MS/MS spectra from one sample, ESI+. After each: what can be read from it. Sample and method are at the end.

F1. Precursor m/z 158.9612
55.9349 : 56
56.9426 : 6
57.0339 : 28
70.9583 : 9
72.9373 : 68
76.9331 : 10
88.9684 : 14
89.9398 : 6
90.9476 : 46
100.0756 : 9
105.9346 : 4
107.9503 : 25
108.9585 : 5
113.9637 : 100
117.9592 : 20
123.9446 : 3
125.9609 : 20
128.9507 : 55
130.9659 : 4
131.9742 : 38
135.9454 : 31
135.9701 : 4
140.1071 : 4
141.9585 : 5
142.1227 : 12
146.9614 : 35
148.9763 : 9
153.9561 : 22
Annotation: Reads as inorganic or metal-containing ion. RT 0.6 min.

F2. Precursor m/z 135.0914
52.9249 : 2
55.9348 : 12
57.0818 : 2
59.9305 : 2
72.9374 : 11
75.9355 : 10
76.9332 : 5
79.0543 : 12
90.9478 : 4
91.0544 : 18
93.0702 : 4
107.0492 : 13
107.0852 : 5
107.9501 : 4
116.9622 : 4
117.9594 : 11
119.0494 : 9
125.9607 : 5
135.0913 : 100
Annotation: Ion formula C8H11N2+; adduct and structure open. RT 0.6 min.

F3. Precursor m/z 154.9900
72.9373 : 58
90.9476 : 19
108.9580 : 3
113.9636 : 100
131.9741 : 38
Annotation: Reads as inorganic or metal-containing ion. RT 0.6 min.

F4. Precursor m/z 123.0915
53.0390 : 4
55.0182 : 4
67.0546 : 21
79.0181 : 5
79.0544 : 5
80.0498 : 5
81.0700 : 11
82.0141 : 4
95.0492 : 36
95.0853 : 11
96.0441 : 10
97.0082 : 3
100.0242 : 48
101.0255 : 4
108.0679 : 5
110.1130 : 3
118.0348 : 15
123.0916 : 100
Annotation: Ion formula probably C7H11N2+. This scan alone may not settle the call. RT 0.6 min.

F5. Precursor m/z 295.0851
81.0448 : 10 = C4H5N2+
84.0809 : 10 = C5H10N+
120.0809 : 8 = C8H10N+
122.0713 : 30 = C6H8N3+
123.0791 : 100 = C6H9N3+•
137.0947 : 7
295.0858 : 91 = C12H15N4O3S+ precursor
Annotation: Likely formula C12H14N4O3S ([M+H]+, ion C12H15N4O3S+). RT 0.5 min.
Possible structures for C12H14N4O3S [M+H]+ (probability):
0.13 Cc1ncc(Cn2c(C)c(CC(=O)O)sc2=O)c(N)n1 (in silico)
0.87 not listed

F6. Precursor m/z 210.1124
55.0547 : 25 = C4H7+
59.0495 : 5 = C3H7O+
72.0810 : 3
83.0492 : 12 = C5H7O+
87.0441 : 26 = C4H7O2+
101.0598 : 46 = C5H9O2+
109.0760 : 4
110.0600 : 97 = C6H8NO+
123.0916 : 23
126.0771 : 4
137.0460 : 2
137.1075 : 16
151.0865 : 7
152.0706 : 7 = C8H10NO2+ (C3H6O lost)
154.0724 : 21
164.1069 : 2
165.0405 : 7
165.1389 : 8
167.1176 : 2
182.0673 : 98
192.1015 : 3
193.1096 : 2
210.1122 : 100 = C11H16NO3+ precursor
Annotation: Likely formula C11H15NO3 ([M+H]+, ion C11H16NO3+). RT 0.5 min.

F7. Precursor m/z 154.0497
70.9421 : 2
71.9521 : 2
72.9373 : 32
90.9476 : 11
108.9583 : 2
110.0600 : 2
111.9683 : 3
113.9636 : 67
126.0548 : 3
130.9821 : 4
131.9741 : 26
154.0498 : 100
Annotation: Reads as inorganic or metal-containing ion. RT 0.5 min.

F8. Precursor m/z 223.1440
55.0547 : 40 = C4H7+
59.0495 : 7 = C3H7O+
83.0492 : 19 = C5H7O+
101.0596 : 77 = C5H9O2+
123.0915 : 100 = C7H11N2+
124.0951 : 3
165.1022 : 3
223.1441 : 85 = C12H19N2O2+ precursor
Annotation: Ion formula probably C12H19N2O2+. RT 0.5 min.

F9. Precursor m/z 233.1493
56.0499 : 9 = C3H6N+
58.0655 : 2
74.0602 : 100 = C3H8NO+
84.0446 : 2
86.0965 : 18 = C5H12N+
101.0707 : 3
132.1018 : 24 = C6H14NO2+
169.1336 : 2
187.1440 : 14 = C9H19N2O2+ (CH2O2 lost)
215.1391 : 5 = C10H19N2O3+ (H2O lost)
233.1496 : 10 = C10H21N2O4+ precursor
Annotation: Likely formula C10H20N2O4 ([M+H]+, ion C10H21N2O4+). Class: Carboxylic acids and derivatives. RT 0.6 min.
Possible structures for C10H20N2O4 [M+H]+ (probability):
0.30 Threonylleucine, CC(C)CC(NC(=O)C(N)C(C)O)C(=O)O
0.10 Thr-Ile, CCC(C)C(NC(=O)C(N)C(C)O)C(=O)O
0.60 not listed

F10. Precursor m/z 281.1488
55.0547 : 32 = C4H7+
59.0497 : 2 = C3H7O+
68.0480 : 2
72.0810 : 9 = C4H10N+
83.0493 : 10 = C5H7O+
83.9466 : 2
84.0813 : 2
88.0247 : 2
99.0440 : 7 = C5H7O2+
101.0597 : 48 = C5H9O2+
105.9184 : 2
120.0813 : 2
123.0790 : 3
131.8486 : 2
135.0916 : 25 = C8H11N2+
163.0865 : 31 = C9H11N2O+
174.0869 : 2
181.0972 : 33 = C9H13N2O2+
281.1491 : 100 = C14H21N2O4+ precursor
Annotation: Ion formula probably C14H21N2O4+. This ion alone may not settle the call. RT 0.5 min.

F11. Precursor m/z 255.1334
55.0547 : 9 = C4H7+
57.0340 : 5 = C3H5O+
69.0338 : 20 = C4H5O+
70.0654 : 9 = C4H8N+
81.0337 : 14 = C5H5O+
83.0491 : 15 = C5H7O+
85.0285 : 9 = C4H5O2+
97.0285 : 7 = C5H5O2+
98.0604 : 3 = C5H8NO+
101.0598 : 8 = C5H9O2+
109.0763 : 6 = C6H9N2+
111.0442 : 15 = C6H7O2+
114.0552 : 3 = C5H8NO2+
114.1026 : 6
116.0707 : 7 = C5H10NO2+
123.0916 : 40 = C7H11N2+
129.0546 : 16 = C6H9O3+
138.0551 : 15 = C7H8NO2+
139.0506 : 3 = C6H7N2O2+
140.0817 : 14
147.0655 : 3 = C6H11O4+
150.0912 : 6 = C9H12NO+
156.0656 : 15 = C7H10NO3+ (C5H9NO lost)
195.1126 : 16 = C10H15N2O2+ (C2H4O2 lost)
196.0956 : 28
209.1284 : 34 = C11H17N2O2+ (CH2O2 lost)
232.9294 : 5
255.1324 : 100 = C12H19N2O4+ precursor
Annotation: Tentatively CC(C)C(NC(=O)CNCc1ccco1)C(=O)O or a related isomer (C12H18N2O4, [M+H]+). RT 0.5 min.
Possible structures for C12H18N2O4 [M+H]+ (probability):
0.23 CC(C)C(NC(=O)CNCc1ccco1)C(=O)O
0.04 CC(=O)NCCCC(NCc1ccco1)C(=O)O (in silico)
0.73 not listed

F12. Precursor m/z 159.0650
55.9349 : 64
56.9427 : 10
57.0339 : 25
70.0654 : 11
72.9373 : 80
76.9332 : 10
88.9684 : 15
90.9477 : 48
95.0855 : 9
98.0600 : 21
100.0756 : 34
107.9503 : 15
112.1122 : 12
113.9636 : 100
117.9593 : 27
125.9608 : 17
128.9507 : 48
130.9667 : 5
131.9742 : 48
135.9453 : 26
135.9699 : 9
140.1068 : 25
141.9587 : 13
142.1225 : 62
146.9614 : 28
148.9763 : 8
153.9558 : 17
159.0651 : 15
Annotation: Fragments with one fitting formula: 98.0600 C5H8NO+, 57.0339 C3H5O+. RT 0.5 min.

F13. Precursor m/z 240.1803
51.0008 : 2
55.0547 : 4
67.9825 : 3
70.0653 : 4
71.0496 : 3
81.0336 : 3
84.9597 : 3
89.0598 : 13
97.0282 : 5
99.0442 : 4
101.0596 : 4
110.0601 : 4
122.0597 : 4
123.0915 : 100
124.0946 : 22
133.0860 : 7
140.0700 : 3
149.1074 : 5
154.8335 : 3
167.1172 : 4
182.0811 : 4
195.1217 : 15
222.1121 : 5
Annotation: Ion formula probably C10H26NO5+. This spectrum alone may not be enough to confirm it. RT 0.5 min.

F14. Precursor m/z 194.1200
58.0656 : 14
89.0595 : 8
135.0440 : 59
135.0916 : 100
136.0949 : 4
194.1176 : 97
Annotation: Likely formula C11H15NO2 ([M+H]+, ion C11H16NO2+). RT 0.6 min.

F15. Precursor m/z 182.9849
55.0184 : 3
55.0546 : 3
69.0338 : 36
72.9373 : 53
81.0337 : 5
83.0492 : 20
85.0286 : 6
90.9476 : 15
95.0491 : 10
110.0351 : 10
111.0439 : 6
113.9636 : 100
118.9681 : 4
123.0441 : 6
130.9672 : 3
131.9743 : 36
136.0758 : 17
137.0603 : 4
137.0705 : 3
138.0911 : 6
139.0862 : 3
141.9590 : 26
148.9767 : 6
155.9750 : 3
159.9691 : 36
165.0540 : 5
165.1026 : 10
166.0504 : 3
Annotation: Probably not a sample metabolite as such: iron adduct ion, FeC5H7N2O2+. RT 0.6 min.

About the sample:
Organism: Rattus norvegicus
Mass spectrometer: Q Exactive
Preparation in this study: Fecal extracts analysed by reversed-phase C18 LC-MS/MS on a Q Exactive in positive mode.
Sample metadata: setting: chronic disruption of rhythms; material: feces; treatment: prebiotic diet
Project: ONR Primary - Rat - fecal
Tags: ONR, Stool, metabolomics, sleep, GNPS
Accession: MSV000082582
